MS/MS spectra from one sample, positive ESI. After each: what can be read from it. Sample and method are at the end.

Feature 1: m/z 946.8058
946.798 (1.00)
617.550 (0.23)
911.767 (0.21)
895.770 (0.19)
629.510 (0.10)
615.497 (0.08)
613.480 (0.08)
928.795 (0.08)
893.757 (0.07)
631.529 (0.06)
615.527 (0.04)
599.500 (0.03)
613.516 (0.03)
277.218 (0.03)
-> Losses from the precursor: H2O to 928.795, H2O + NH3 to 911.767. RT 567 s.

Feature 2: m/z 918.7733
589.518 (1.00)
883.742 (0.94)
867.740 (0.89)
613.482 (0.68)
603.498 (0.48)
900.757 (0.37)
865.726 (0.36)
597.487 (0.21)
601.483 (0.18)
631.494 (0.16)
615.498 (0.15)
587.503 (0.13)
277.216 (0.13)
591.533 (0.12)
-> Ion formula probably C56H104NO8+. RT 548 s.
Annotated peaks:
- 277.216 = C18H29O2+
- 587.503 = C38H67O4+
- 589.518 = C38H69O4+
- 591.533 = C38H71O4+
- 601.483 = C38H65O5+
- 603.498 = C38H67O5+
- 615.498 = C39H67O5+
- 631.494 = C39H67O6+
- 865.726 = C56H97O6+
- 883.742 = C56H99O7+

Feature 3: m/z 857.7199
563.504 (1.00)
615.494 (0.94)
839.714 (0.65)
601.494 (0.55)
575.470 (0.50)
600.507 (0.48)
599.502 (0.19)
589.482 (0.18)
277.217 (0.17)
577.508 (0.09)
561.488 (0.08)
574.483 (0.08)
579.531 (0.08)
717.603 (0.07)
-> Ion formula probably C54H97O7+. This ion alone may not settle the call. Estimated probability 0.60. RT 546 s.
Annotated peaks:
- 277.217 = C18H29O2+
- 561.488 = C36H65O4+
- 563.504 = C36H67O4+
- 575.470 = C36H63O5+
- 579.531 = C37H71O4+
- 589.482 = C37H65O5+
- 599.502 = C39H67O4+
- 717.603 = C45H81O6+
- 839.714 = C54H95O6+

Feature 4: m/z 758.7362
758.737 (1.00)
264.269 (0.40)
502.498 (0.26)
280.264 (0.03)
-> Tentative formulas, best first: C50H96NO3+, score 0.86. Assuming C50H96NO3+: fragments: 502.498 C34H64NO+, 280.264 C18H34NO+, 264.269 C18H34N+. RT 575 s.

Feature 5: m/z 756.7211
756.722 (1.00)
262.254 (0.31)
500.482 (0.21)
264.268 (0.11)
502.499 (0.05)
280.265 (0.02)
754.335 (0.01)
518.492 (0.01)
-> A weak lead: Cer 50:4;O2, C50H93NO3, [M+H]+. Estimated probability 0.65. RT 560 s.
Annotated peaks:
- 262.254 = C18H32N+
- 264.268 = C18H34N+
- 280.265 = C18H34NO+
- 500.482 = C34H62NO+
- 502.499 = C34H64NO+
- 756.722 = C50H94NO3+ (precursor)

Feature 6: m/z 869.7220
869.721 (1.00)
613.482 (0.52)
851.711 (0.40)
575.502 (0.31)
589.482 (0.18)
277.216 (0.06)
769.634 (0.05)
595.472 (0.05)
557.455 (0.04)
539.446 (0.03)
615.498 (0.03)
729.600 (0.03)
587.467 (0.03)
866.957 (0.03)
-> Ion C55H97O7+, likely [M+H]+ of C55H96O7; structure open. Class: Glycerolipids. Estimated probability 0.81. RT 538 s.
Annotated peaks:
- 277.216 = C18H29O2+
- 539.446 = C36H59O3+
- 557.455 = C36H61O4+
- 575.502 = C37H67O4+
- 587.467 = C37H63O5+
- 589.482 = C37H65O5+
- 595.472 = C39H63O4+
- 613.482 = C39H65O5+
- 615.498 = C39H67O5+
- 729.600 = C46H81O6+
- 769.634 = C49H85O6+
- 851.711 = C55H95O6+
- 869.721 = C55H97O7+ (precursor)

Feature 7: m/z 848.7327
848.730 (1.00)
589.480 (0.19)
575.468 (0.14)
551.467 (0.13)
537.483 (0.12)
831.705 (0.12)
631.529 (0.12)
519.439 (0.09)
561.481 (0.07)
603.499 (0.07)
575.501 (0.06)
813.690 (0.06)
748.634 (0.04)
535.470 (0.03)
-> Ion C52H98NO7+, likely [M+NH4]+ of C52H94O7; structure open. Class: Glycerolipids. Estimated probability 0.86. RT 540 s.
Annotated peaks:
- 519.439 = C33H59O4+
- 535.470 = C34H63O4+
- 551.467 = C34H63O5+
- 575.468 = C36H63O5+
- 575.501 = C37H67O4+
- 589.480 = C37H65O5+
- 603.499 = C38H67O5+
- 631.529 = C40H71O5+
- 748.634 = C50H84O4+•
- 831.705 = C52H95O7+
- 848.730 = C52H98NO7+ (precursor)

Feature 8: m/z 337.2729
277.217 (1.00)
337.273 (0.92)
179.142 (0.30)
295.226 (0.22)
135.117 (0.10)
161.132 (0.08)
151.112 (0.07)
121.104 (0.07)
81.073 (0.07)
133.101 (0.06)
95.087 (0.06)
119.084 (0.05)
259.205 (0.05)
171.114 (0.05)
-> Likely the lipid FA 21:3;O (C21H36O3, [M+H]+). Estimated probability 0.78. RT 549 s.
Annotated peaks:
- 133.101 = C10H13+
- 135.117 = C10H15+
- 151.112 = C10H15O+
- 161.132 = C12H17+
- 259.205 = C18H27O+
- 277.217 = C18H29O2+
- 295.226 = C18H31O3+
- 337.273 = C21H37O3+ (precursor)

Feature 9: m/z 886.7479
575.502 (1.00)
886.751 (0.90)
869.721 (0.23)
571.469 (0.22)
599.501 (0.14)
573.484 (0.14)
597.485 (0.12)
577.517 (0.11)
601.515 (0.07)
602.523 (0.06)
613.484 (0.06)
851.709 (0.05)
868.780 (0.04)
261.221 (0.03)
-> Ion formula probably C55H100NO7+. RT 586 s.
Annotated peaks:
- 571.469 = C37H63O4+
- 575.502 = C37H67O4+
- 577.517 = C37H69O4+
- 597.485 = C39H65O4+
- 599.501 = C39H67O4+
- 613.484 = C39H65O5+
- 851.709 = C55H95O6+
- 869.721 = C55H97O7+
- 886.751 = C55H100NO7+ (precursor)

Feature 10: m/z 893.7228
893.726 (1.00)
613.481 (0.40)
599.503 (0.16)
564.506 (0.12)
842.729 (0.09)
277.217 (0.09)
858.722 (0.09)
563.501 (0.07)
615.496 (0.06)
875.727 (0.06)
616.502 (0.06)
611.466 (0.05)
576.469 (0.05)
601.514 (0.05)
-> Ion formula probably C57H97O7+. RT 543 s.
Annotated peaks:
- 277.217 = C18H29O2+
- 563.501 = C36H67O4+
- 599.503 = C39H67O4+
- 611.466 = C39H63O5+
- 613.481 = C39H65O5+
- 615.496 = C39H67O5+
- 893.726 = C57H97O7+ (precursor)

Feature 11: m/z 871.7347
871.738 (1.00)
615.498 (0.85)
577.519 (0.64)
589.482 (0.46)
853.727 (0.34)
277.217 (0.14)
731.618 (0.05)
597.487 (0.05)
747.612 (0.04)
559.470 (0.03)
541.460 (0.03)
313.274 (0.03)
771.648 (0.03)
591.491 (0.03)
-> Ion formula probably C55H99O7+. RT 553 s.
Annotated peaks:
- 277.217 = C18H29O2+
- 577.519 = C37H69O4+
- 589.482 = C37H65O5+
- 597.487 = C39H65O4+
- 615.498 = C39H67O5+
- 731.618 = C46H83O6+
- 747.612 = C46H83O7+
- 853.727 = C55H97O6+
- 871.738 = C55H99O7+ (precursor)

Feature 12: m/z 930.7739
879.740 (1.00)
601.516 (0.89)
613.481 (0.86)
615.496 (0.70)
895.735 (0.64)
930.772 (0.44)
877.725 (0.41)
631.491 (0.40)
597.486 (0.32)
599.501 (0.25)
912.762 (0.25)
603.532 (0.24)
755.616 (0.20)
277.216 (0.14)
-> Ion formula C57H104NO8+; adduct and structure open. Class: Glycerolipids. Estimated probability 0.99. RT 544 s.
Annotated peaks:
- 277.216 = C18H29O2+
- 597.486 = C39H65O4+
- 599.501 = C39H67O4+
- 601.516 = C39H69O4+
- 603.532 = C39H71O4+
- 613.481 = C39H65O5+
- 615.496 = C39H67O5+
- 631.491 = C39H67O6+
- 755.616 = C48H83O6+
- 877.725 = C57H97O6+
- 895.735 = C57H99O7+
- 912.762 = C57H102NO7+
- 930.772 = C57H104NO8+ (precursor)

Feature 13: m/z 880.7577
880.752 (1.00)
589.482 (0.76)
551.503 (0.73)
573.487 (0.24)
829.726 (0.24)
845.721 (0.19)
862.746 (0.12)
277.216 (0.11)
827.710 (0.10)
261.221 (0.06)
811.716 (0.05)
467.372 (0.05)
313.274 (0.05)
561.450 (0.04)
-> Losses from the precursor: H2O to 862.746, H2O + NH3 to 845.721. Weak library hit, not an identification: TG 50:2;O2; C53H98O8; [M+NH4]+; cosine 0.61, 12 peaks. RT 551 s.

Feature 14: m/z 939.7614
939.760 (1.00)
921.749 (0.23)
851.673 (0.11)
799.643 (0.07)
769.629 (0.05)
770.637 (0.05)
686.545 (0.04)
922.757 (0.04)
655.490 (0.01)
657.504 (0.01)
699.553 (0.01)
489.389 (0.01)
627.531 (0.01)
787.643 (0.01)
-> Ion formula probably C57H104NaO8+. RT 572 s.
Annotated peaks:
- 489.389 = C29H54NaO4+
- 655.490 = C39H68NaO6+
- 657.504 = C39H70NaO6+
- 769.629 = C47H86NaO6+
- 770.637 = C47H87NaO6+•
- 851.673 = C52H92NaO7+
- 921.749 = C57H102NaO7+
- 922.757 = C57H103NaO7+•
- 939.760 = C57H104NaO8+ (precursor)

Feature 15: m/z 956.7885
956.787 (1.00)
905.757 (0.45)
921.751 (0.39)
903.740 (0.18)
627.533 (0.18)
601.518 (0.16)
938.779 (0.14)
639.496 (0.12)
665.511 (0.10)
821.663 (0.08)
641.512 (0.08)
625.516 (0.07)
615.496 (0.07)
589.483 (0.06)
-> Ion formula probably C59H106NO8+. Estimated probability 0.45. RT 546 s.
Annotated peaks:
- 589.483 = C37H65O5+
- 601.518 = C39H69O4+
- 615.496 = C39H67O5+
- 625.516 = C41H69O4+
- 627.533 = C41H71O4+
- 639.496 = C41H67O5+
- 641.512 = C41H69O5+
- 903.740 = C59H99O6+
- 921.751 = C59H101O7+
- 938.779 = C59H104NO7+
- 956.787 = C59H106NO8+ (precursor)

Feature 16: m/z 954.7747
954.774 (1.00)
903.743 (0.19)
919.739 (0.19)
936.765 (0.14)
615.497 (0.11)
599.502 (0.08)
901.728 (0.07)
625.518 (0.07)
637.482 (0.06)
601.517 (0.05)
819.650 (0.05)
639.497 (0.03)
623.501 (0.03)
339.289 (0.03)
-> Ion formula C57H105NNaO8+; adduct and structure open. This ion alone may not settle the call. Estimated probability 0.97. RT 534 s.
Annotated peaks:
- 623.501 = C39H68NaO4+
- 637.482 = C39H66NaO5+
- 639.497 = C39H68NaO5+
- 936.765 = C57H103NNaO7+
- 954.774 = C57H105NNaO8+ (precursor)

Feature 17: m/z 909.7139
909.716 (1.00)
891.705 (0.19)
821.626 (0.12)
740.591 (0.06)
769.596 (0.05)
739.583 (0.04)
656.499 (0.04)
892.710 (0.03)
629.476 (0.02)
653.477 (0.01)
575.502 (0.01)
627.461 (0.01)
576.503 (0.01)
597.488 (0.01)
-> Ion formula probably C55H98NaO8+. RT 539 s.
Annotated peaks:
- 653.477 = C39H66NaO6+
- 821.626 = C50H86NaO7+
- 891.705 = C55H96NaO7+
- 909.716 = C55H98NaO8+ (precursor)

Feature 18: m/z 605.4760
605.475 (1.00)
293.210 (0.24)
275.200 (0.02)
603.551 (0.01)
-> Ion formula probably C37H65O6+. Estimated probability 0.75. RT 537 s.
Annotated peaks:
- 275.200 = C18H27O2+
- 293.210 = C18H29O3+
- 605.475 = C37H65O6+ (precursor)

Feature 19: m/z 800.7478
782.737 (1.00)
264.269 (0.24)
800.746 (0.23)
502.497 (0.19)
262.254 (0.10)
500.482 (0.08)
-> Ion C52H98NO4+, likely [M+H]+ of C52H97NO4; structure open. Estimated probability 0.89. RT 564 s.
Ranked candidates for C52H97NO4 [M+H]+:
- CCCCCC=CCC=CCCCCCCCC(=O)OCC(NC(=O)CCCCCCCCCCCCCCC)C(O)C=CCCCCCCCCCCCCC (in silico): 0.18
- other: 0.82
Annotated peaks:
- 262.254 = C18H32N+
- 264.269 = C18H34N+
- 500.482 = C34H62NO+
- 502.497 = C34H64NO+
- 782.737 = C52H96NO3+
- 800.746 = C52H98NO4+ (precursor)

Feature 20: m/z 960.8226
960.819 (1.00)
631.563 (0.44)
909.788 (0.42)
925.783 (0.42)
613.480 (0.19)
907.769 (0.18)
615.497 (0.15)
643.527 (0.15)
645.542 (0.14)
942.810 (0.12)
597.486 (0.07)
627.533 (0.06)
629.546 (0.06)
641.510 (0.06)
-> Ion formula probably C59H110NO8+. Class: Glycerolipids. Estimated probability 0.87. RT 574 s.
Annotated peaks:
- 615.497 = C39H67O5+
- 627.533 = C41H71O4+
- 631.563 = C41H75O4+
- 643.527 = C41H71O5+
- 645.542 = C41H73O5+
- 925.783 = C59H105O7+
- 942.810 = C59H108NO7+
- 960.819 = C59H110NO8+ (precursor)

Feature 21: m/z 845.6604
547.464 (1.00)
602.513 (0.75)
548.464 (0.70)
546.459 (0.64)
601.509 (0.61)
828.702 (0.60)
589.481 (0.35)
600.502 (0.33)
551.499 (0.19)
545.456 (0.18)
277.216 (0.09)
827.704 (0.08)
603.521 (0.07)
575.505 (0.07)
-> Ion formula C53H90NaO6+; adduct and structure open. This ion alone may not settle the call. RT 579 s.

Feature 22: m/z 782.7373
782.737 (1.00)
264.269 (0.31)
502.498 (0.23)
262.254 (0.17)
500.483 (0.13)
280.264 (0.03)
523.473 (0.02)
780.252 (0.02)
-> Ion C52H96NO3+, likely [M+H]+ of C52H95NO3; structure open. Estimated probability 0.75. RT 563 s.
Annotated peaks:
- 262.254 = C18H32N+
- 264.269 = C18H34N+
- 280.264 = C18H34NO+
- 500.483 = C34H62NO+
- 502.498 = C34H64NO+
- 782.737 = C52H96NO3+ (precursor)

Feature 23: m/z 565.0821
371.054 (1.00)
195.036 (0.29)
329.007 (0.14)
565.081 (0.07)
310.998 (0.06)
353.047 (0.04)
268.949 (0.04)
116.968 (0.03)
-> Tentative formulas, best first: C16H27N2O16P2+, score 0.12; C27H22N2O8PS+, score 0.09. RT 533 s.

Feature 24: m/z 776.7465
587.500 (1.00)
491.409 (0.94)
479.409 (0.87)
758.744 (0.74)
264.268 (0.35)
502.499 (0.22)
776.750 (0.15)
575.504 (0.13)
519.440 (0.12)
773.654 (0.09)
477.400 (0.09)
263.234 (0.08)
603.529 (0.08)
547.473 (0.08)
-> Ion formula C50H98NO4+; adduct and structure open. This scan alone may not settle the call. RT 578 s.

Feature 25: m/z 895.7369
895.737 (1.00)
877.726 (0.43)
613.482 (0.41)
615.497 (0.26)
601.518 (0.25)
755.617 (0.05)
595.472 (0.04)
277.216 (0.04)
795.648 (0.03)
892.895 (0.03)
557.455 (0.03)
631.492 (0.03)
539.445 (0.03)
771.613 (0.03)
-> Ion formula probably C57H99O7+. Estimated probability 0.65. RT 543 s.
Annotated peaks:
- 277.216 = C18H29O2+
- 539.445 = C36H59O3+
- 557.455 = C36H61O4+
- 595.472 = C39H63O4+
- 601.518 = C39H69O4+
- 613.482 = C39H65O5+
- 615.497 = C39H67O5+
- 631.492 = C39H67O6+
- 755.617 = C48H83O6+
- 771.613 = C48H83O7+
- 795.648 = C51H87O6+
- 877.726 = C57H97O6+
- 895.737 = C57H99O7+ (precursor)

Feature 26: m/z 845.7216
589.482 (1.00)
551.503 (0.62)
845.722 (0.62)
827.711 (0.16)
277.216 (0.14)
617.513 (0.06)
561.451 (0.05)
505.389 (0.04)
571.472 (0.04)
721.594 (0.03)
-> Ion formula probably C53H97O7+. Estimated probability 0.64. RT 551 s.
Annotated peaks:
- 277.216 = C18H29O2+
- 551.503 = C35H67O4+
- 561.451 = C35H61O5+
- 589.482 = C37H65O5+
- 617.513 = C39H69O5+
- 827.711 = C53H95O6+
- 845.722 = C53H97O7+ (precursor)

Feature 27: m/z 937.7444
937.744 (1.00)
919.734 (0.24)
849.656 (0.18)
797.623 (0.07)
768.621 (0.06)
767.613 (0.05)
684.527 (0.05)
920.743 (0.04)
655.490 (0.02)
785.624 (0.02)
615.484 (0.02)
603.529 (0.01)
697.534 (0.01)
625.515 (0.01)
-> Ion formula probably C57H102NaO8+. RT 556 s.
Annotated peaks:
- 603.529 = C37H72NaO4+
- 625.515 = C39H70NaO4+
- 684.527 = C41H73NaO6+•
- 697.534 = C42H74NaO6+
- 767.613 = C47H84NaO6+
- 768.621 = C47H85NaO6+•
- 785.624 = C47H86NaO7+
- 797.623 = C48H86NaO7+
- 849.656 = C52H90NaO7+
- 919.734 = C57H100NaO7+
- 920.743 = C57H101NaO7+•
- 937.744 = C57H102NaO8+ (precursor)

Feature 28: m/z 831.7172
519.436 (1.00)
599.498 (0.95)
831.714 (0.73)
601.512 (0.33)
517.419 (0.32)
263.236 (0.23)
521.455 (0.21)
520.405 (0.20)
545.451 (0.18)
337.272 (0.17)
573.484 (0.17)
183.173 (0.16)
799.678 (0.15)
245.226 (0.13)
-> Ion formula probably C51H95N2O6+. This ion alone may not settle the call. Estimated probability 0.58. RT 579 s.
Annotated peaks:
- 245.226 = C18H29+
- 263.236 = C18H31O+
- 337.272 = C21H37O3+
- 517.419 = C28H57N2O6+
- 519.436 = C28H59N2O6+
- 545.451 = C30H61N2O6+
- 573.484 = C32H65N2O6+
- 599.498 = C34H67N2O6+
- 601.512 = C34H69N2O6+
- 831.714 = C51H95N2O6+ (precursor)

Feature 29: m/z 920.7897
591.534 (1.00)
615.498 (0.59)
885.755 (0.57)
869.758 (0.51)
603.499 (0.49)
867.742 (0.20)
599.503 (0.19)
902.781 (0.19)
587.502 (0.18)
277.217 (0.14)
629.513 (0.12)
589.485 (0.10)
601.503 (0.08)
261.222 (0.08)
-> Ion formula probably C56H106NO8+. RT 561 s.
Annotated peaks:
- 261.222 = C18H29O+
- 277.217 = C18H29O2+
- 587.502 = C38H67O4+
- 589.485 = C37H65O5+
- 591.534 = C38H71O4+
- 601.503 = C35H69O7+
- 603.499 = C38H67O5+
- 867.742 = C56H99O6+
- 885.755 = C56H101O7+
- 902.781 = C56H104NO7+

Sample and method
Species named by the depositors: Homo sapiens/Rattus norvegicus
Method: QTOF positive mode
Project: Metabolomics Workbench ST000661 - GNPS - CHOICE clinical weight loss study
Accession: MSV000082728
